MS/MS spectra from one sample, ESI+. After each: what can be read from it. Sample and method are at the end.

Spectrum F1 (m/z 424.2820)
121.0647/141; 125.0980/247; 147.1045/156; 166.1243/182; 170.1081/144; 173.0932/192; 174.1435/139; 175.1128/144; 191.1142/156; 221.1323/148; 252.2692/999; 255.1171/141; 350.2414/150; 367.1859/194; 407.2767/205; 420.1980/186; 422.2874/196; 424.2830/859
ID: Small ions: 121.0647 C8H9O+. RT = 5.8 min

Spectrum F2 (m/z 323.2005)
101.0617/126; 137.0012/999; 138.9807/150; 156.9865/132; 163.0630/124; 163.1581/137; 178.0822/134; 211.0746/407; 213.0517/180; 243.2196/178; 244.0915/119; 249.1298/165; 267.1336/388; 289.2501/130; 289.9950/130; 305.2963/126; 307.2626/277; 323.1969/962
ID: Tentative composition C15H32O5P+. A better scan would help confirm this. Some main peaks are unassigned, so the spectrum may be mixed. RT = 5.9 min

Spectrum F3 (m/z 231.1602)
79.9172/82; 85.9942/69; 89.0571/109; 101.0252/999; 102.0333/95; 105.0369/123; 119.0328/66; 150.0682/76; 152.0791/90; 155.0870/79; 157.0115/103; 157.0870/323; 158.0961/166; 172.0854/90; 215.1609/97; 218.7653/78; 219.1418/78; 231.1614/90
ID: Tentative composition C12H23O4+. Some main peaks are unassigned, so the spectrum may be mixed. RT = 5.7 min

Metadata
Sample origin: Homo sapiens
MS platform: maXis
Preparation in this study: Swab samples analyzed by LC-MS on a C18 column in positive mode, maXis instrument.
Sample: method: C18 column, positive mode, maXis; material: swab, mouth
Project: Surferbiome London
Tags: surferbiome, american gut
Repository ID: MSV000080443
